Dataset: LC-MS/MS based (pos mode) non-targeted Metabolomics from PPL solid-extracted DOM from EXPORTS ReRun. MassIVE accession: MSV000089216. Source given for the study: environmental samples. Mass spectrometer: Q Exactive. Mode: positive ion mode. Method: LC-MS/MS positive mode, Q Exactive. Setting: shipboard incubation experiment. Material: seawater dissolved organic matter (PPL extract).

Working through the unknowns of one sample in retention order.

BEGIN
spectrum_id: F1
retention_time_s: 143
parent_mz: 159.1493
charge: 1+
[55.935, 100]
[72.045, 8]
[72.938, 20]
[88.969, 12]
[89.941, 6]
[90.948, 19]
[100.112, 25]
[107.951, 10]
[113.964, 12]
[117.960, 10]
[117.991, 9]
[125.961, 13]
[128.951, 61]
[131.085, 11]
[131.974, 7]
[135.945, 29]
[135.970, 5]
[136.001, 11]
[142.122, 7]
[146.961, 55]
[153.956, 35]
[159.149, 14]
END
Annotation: Composition C8H19N2O+; not identified further. May be an in-source fragment. Much of the strong signal is not assigned to this ion.

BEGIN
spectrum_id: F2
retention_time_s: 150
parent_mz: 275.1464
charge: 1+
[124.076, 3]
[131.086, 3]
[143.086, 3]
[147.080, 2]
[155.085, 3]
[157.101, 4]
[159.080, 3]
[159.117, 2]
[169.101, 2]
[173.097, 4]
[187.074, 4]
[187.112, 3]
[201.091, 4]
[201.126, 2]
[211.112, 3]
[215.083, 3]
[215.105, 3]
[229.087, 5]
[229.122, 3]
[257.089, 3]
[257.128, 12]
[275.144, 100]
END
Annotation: Probably not a sample metabolite as such: calcium adduct ion, CaC11H27N2OS+.

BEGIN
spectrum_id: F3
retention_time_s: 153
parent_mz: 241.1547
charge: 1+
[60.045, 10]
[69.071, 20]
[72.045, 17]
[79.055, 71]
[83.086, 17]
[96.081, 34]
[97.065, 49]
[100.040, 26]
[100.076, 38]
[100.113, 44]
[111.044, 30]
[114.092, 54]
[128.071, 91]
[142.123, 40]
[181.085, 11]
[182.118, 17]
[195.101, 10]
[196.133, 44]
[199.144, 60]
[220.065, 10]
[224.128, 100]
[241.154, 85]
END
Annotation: C12H21N2O3+; most likely C12H20N2O3 as [M+H]+. No structure assigned.
Peak assignments: 241.154 = C12H21N2O3+ precursor | 224.128 = C12H18NO3+ (NH3 lost) | 199.144 = C10H19N2O2+ (C2H2O lost) | 196.133 = C11H18NO2+ (CH3NO lost) | 195.101 = C11H15O3+ (CH6N2 lost) | 182.118 = C10H16NO2+ (C2H5NO lost) | 142.123 = C8H16NO+ (C4H5NO2 lost) | 128.071 = C6H10NO2+ | 114.092 = C6H12NO+ | 111.044 = C6H7O2+ | 100.113 = C6H14N+ | 100.076 = C5H10NO+ | 100.040 = C4H6NO2+ | 97.065 = C6H9O+ | 96.081 = C6H10N+ | 83.086 = C6H11+ | 79.055 = C6H7+ | 72.045 = C3H6NO+ | 69.071 = C5H9+ | 60.045 = C2H6NO+

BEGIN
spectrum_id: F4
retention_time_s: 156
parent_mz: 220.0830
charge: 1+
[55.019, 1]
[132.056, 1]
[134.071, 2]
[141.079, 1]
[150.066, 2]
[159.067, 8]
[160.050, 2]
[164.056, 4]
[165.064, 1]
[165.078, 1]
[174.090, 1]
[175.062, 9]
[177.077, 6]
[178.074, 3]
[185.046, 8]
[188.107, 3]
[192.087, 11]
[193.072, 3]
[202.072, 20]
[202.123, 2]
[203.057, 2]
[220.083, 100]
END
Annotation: [M+H]+ of C9H9N5O2; probably 2-amino-6-propanoyl-3H-pteridin-4-one, CCC(=O)c1cnc2nc(N)[nH]c(=O)c2n1 or a near isomer. Likely class: Pteridines and derivatives.
Structure candidates for C9H9N5O2 [M+H]+, most likely first: 2-amino-6-propanoyl-3H-pteridin-4-one, CCC(=O)c1cnc2nc(N)[nH]c(=O)c2n1, p=0.46 | Nc1nc2n[nH]c(CC#CCO)c2c(=O)[nH]1, p=0.07 | other, p=0.47
Peak assignments: 220.083 = C9H10N5O2+ precursor | 203.057 = C9H7N4O2+ (NH3 lost) | 202.072 = C9H8N5O+ (H2O lost) | 193.072 = C8H9N4O2+ (HCN lost) | 185.046 = C9H5N4O+ (H2O + NH3 lost) | 178.074 = C7H8N5O+ (C2H2O lost) | 177.077 = C8H9N4O+ (HNCO lost) | 175.062 = C8H7N4O+ (CH3NO lost) | 165.078 = C7H9N4O+ (C2HNO lost) | 164.056 = C6H6N5O+ (C3H4O lost) | 160.050 = C8H6N3O+ (CH4N2O lost) | 159.067 = C8H7N4+ (CH3NO2 lost) | 150.066 = C7H8N3O+ (C2H2N2O lost) | 134.071 = C7H8N3+ (C2H2N2O2 lost) | 132.056 = C7H6N3+ (C2H4N2O2 lost)

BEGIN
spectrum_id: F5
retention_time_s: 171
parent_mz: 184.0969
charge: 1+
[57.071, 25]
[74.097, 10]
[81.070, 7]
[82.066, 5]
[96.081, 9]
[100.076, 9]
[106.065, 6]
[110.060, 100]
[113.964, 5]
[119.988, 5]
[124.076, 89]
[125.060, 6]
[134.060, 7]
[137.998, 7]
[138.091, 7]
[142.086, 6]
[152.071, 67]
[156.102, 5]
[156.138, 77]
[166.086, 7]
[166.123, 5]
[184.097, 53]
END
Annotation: C9H14NO3+; most likely C9H13NO3 as [M+H]+. No structure assigned.
Peak assignments: 184.097 = C9H14NO3+ precursor | 166.086 = C9H12NO2+ (H2O lost) | 156.102 = C8H14NO2+ (CO lost) | 152.071 = C8H10NO2+ (CH4O lost) | 142.086 = C7H12NO2+ (C2H2O lost) | 138.091 = C8H12NO+ (CH2O2 lost) | 134.060 = C8H8NO+ (CH6O2 lost) | 125.060 = C7H9O2+ (C2H5NO lost) | 124.076 = C7H10NO+ (C2H4O2 lost) | 110.060 = C6H8NO+ (C3H6O2 lost) | 106.065 = C7H8N+ (C2H6O3 lost) | 100.076 = C5H10NO+ (C4H4O2 lost) | 96.081 = C6H10N+ (C3H4O3 lost) | 82.066 = C5H8N+ | 81.070 = C6H9+ | 57.071 = C4H9+

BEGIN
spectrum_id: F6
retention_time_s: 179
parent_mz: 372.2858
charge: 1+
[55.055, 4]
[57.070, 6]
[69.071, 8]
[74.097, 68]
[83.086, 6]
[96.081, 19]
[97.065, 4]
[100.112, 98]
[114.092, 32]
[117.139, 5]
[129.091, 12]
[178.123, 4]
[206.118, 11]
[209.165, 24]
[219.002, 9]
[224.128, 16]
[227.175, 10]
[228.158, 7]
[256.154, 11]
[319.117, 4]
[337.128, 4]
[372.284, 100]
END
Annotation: Tentative formulas, best first: C19H38N3O4+ (score 0.65, explains 57%). Top candidate: [M+H]+ of C19H37N3O4. Assuming C19H38N3O4+: assigned ions: 256.154 C13H22NO4+, 227.175 C12H23N2O2+, 209.165 C12H21N2O+, 129.091 C7H13O2+, 117.139 C6H17N2+, 114.092 C6H12NO+, 100.112 C6H14N+, 97.065 C6H9O+, 96.081 C6H10N+, 83.086 C6H11+, 74.097 C4H12N+, 69.071 C5H9+, 57.070 C4H9+, 55.055 C4H7+.

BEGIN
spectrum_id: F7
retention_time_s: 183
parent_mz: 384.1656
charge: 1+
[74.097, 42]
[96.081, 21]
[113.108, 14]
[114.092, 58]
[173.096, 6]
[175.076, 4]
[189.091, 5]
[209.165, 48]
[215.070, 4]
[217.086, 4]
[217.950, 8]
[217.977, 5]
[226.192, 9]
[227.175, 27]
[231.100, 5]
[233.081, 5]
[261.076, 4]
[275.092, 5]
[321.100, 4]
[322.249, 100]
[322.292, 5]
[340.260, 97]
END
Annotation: Composition C18H26NO8+; not identified further. This scan alone may not settle the call. Much of the strong signal is not assigned to this ion.

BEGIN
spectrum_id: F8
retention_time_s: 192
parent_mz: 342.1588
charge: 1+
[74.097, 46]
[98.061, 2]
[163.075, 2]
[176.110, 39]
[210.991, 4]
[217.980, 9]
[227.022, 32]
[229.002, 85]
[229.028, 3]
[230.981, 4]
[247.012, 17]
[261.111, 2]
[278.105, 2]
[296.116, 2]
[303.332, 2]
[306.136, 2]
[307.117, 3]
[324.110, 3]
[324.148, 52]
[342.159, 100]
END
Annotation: Precursor loses H2O to 324.148. Small ions: 74.097 C4H12N+.

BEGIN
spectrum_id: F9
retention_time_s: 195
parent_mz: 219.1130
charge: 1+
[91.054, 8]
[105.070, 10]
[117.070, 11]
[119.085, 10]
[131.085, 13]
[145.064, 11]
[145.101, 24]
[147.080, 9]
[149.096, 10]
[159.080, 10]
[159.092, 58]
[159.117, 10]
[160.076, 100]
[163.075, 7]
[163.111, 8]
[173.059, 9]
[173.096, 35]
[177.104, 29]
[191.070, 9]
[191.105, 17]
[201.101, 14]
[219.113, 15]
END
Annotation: Tentatively N-Acetylserotonin, CC(=O)NCCc1c[nH]c2ccc(O)cc12 or a related isomer (C12H14N2O2, [M+H]+). Likely class: Indoles and derivatives.
Structure candidates for C12H14N2O2 [M+H]+, most likely first: N-Acetylserotonin, CC(=O)NCCc1c[nH]c2ccc(O)cc12, p=0.09 | N-[2-(2-oxo-1,3-dihydroindol-3-yl)ethyl]acetamide, CC(=O)NCCC1C(=O)Nc2ccccc21, p=0.09 | 1-acetyl-1,2,3,3a,8,8ahexahydropyrrolo[2,3-b]indol-3a-ol, CC(=O)N1CCC2(O)c3ccccc3NC12, p=0.04 | other, p=0.78
Peak assignments: 219.113 = C12H15N2O2+ precursor | 177.104 = C10H13N2O+ (C2H2O lost) | 173.059 = C11H9O2+ (CH6N2 lost) | 163.111 = C11H15O+ (CN2O lost) | 163.075 = C10H11O2+ (C2H4N2 lost) | 160.076 = C10H10NO+ (C2H5NO lost) | 159.092 = C10H11N2+ (C2H4O2 lost) | 149.096 = C10H13O+ (C2H2N2O lost) | 147.080 = C10H11O+ (C2H4N2O lost) | 145.101 = C11H13+ (CH2N2O2 lost) | 145.064 = C10H9O+ (C2H6N2O lost) | 131.085 = C10H11+ (C2H4N2O2 lost) | 119.085 = C9H11+ | 117.070 = C9H9+ | 105.070 = C8H9+ | 91.054 = C7H7+

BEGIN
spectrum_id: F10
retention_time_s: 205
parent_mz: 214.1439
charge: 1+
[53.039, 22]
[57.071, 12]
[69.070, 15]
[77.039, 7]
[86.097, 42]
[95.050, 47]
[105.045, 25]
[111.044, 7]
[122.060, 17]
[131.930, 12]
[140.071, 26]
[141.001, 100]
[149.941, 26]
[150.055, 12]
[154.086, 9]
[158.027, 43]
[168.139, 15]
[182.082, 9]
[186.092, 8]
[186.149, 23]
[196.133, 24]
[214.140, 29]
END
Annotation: Composition C11H20NO3+; not identified further.

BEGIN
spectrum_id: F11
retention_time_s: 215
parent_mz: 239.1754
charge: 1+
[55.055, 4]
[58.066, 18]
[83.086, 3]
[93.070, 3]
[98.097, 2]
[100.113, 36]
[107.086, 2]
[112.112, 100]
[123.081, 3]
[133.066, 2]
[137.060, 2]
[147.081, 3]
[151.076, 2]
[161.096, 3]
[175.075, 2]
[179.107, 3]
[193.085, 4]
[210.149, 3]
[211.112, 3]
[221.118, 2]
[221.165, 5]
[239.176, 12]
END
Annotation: C13H23N2O2+; most likely C13H22N2O2 as [M+H]+. No structure assigned.
Peak assignments: 239.176 = C13H23N2O2+ precursor | 221.165 = C13H21N2O+ (H2O lost) | 112.112 = C7H14N+ | 100.113 = C6H14N+ | 58.066 = C3H8N+

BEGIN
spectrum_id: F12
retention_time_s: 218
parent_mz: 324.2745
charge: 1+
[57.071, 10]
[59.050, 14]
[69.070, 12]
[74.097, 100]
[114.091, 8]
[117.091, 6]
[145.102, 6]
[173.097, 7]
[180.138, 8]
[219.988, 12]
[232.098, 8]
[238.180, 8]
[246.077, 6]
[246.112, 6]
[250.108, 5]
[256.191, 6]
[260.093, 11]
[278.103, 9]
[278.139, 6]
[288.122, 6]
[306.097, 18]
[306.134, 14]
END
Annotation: Ion formula probably C16H38NO5+.
Peak assignments: 145.102 = C11H13+ | 117.091 = C6H13O2+ | 69.070 = C5H9+ | 59.050 = C3H7O+ | 57.071 = C4H9+

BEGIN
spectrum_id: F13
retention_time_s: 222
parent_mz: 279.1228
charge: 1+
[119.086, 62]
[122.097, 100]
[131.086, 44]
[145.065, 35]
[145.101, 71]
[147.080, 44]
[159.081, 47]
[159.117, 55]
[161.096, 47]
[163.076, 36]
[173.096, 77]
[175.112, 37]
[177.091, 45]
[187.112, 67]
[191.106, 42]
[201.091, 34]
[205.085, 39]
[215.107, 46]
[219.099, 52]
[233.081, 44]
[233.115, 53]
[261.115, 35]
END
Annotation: Composition C15H19O5+; not identified further.
Peak assignments: 233.081 = C13H13O4+ (C2H6O lost) | 215.107 = C14H15O2+ (CH2O2 + H2O lost) | 201.091 = C13H13O2+ (C2H6O3 lost) | 187.112 = C13H15O+ (C2H4O4 lost) | 177.091 = C11H13O2+ | 175.112 = C12H15O+ | 173.096 = C12H13O+ | 163.076 = C10H11O2+ | 161.096 = C11H13O+ | 159.117 = C12H15+ | 159.081 = C11H11O+ | 147.080 = C10H11O+ | 145.101 = C11H13+ | 145.065 = C10H9O+ | 131.086 = C10H11+ | 119.086 = C9H11+

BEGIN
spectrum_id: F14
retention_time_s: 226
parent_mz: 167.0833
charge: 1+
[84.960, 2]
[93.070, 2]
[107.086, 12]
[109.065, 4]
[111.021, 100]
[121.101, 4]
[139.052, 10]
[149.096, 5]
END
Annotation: Ion formula probably C6H16O3P+.
Peak assignments: 139.052 = C4H12O3P+ (C2H4 lost) | 111.021 = C2H8O3P+ (C4H8 lost)

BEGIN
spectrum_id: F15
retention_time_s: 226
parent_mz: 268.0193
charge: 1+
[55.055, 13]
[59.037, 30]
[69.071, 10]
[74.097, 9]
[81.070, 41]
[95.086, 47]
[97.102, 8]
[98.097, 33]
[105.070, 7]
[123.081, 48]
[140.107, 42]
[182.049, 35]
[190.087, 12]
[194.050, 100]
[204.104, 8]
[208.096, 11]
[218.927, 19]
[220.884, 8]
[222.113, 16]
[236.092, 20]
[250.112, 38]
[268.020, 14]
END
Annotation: Tentative formulas, best first: C12H11ClNO2S+ (score 0.78, explains 40%). Top candidate: [M+H]+ of C12H10ClNO2S. Assuming C12H11ClNO2S+: main product ions: 105.070 C8H9+, 81.070 C6H9+, 55.055 C4H7+.

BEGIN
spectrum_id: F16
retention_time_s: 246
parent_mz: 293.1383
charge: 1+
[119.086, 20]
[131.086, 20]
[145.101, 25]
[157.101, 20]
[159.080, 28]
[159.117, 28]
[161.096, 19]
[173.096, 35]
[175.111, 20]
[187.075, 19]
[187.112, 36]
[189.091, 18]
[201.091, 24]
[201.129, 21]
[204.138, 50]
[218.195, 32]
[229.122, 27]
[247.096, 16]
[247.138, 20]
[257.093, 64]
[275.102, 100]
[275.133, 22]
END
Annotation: Composition C16H21O5+; not identified further.
Peak assignments: 247.096 = C14H15O4+ (C2H6O lost) | 201.129 = C14H17O+ (C2H4O4 lost) | 201.091 = C13H13O2+ (C3H8O3 lost) | 189.091 = C12H13O2+ | 187.112 = C13H15O+ | 187.075 = C12H11O2+ | 175.111 = C12H15O+ | 173.096 = C12H13O+ | 161.096 = C11H13O+ | 159.117 = C12H15+ | 159.080 = C11H11O+ | 157.101 = C12H13+ | 145.101 = C11H13+ | 131.086 = C10H11+ | 119.086 = C9H11+

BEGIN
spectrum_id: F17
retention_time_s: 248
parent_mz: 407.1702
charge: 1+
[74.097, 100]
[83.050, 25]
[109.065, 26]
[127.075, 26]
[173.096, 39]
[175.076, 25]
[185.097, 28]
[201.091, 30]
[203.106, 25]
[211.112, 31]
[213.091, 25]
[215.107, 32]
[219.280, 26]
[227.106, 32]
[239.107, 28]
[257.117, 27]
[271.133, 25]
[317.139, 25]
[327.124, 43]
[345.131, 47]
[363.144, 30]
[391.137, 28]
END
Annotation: Ion formula probably C21H27O8+.
Peak assignments: 327.124 = C19H19O5+ (C2H8O3 lost) | 317.139 = C18H21O5+ (C3H6O3 lost) | 271.133 = C17H19O3+ | 257.117 = C16H17O3+ | 239.107 = C16H15O2+ | 215.107 = C14H15O2+ | 213.091 = C14H13O2+ | 211.112 = C15H15O+ | 201.091 = C13H13O2+ | 185.097 = C13H13O+ | 175.076 = C11H11O2+ | 173.096 = C12H13O+ | 127.075 = C7H11O2+ | 109.065 = C7H9O+ | 83.050 = C5H7O+

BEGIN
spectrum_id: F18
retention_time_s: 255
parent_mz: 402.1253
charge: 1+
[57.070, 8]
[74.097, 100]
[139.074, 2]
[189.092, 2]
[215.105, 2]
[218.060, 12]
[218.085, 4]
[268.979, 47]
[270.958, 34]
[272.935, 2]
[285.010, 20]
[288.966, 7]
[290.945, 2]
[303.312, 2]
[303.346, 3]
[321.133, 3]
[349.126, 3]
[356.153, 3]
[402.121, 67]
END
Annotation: Small ions: 74.097 C4H12N+, 57.070 C4H9+.

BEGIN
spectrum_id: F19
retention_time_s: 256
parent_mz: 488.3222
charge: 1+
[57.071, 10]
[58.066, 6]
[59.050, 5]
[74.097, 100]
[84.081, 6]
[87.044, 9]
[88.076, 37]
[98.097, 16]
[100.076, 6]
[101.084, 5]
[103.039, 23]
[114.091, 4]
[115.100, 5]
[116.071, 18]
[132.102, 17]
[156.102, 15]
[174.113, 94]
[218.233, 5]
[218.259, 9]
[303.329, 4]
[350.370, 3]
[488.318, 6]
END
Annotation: C25H46NO8+; most likely C25H45NO8 as [M+H]+. No structure assigned.
Peak assignments: 488.318 = C25H46NO8+ precursor | 174.113 = C8H16NO3+ | 156.102 = C8H14NO2+ | 132.102 = C6H14NO2+ | 116.071 = C5H10NO2+ | 103.039 = C4H7O3+ | 100.076 = C5H10NO+ | 98.097 = C6H12N+ | 88.076 = C4H10NO+ | 87.044 = C4H7O2+ | 84.081 = C5H10N+ | 74.097 = C4H12N+ | 59.050 = C3H7O+ | 58.066 = C3H8N+ | 57.071 = C4H9+

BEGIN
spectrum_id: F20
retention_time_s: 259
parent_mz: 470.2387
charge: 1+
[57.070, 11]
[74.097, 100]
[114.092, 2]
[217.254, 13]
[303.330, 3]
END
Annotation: Small ions: 74.097 C4H12N+, 57.070 C4H9+. Tentative formulas, best first: C23H36NO9+ (score 0.78, explains 70%).

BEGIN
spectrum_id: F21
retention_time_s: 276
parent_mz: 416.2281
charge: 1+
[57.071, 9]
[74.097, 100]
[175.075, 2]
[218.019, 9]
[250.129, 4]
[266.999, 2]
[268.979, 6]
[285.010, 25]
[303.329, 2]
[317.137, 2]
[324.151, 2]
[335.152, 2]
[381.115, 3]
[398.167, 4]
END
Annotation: Ion formula probably C20H34NO8+. This scan alone may not settle the call.
Peak assignments: 250.129 = C10H20NO6+ | 74.097 = C4H12N+ | 57.071 = C4H9+

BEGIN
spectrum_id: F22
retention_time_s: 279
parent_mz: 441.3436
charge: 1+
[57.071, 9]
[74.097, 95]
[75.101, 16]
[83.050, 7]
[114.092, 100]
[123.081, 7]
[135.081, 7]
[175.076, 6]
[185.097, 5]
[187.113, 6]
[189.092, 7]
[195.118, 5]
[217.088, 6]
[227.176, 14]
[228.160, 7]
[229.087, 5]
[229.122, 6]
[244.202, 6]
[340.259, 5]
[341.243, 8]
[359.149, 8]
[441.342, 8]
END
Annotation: Ion formula probably C23H45N4O4+.
Peak assignments: 441.342 = C23H45N4O4+ precursor | 244.202 = C12H26N3O2+ | 229.087 = C14H13O3+ | 228.160 = C12H22NO3+ | 227.176 = C12H23N2O2+ | 217.088 = C13H13O3+ | 195.118 = C15H15+ | 189.092 = C12H13O2+ | 187.113 = C13H15O+ | 185.097 = C13H13O+ | 175.076 = C11H11O2+ | 135.081 = C9H11O+ | 123.081 = C8H11O+ | 114.092 = C6H12NO+ | 83.050 = C5H7O+ | 74.097 = C4H12N+ | 57.071 = C4H9+
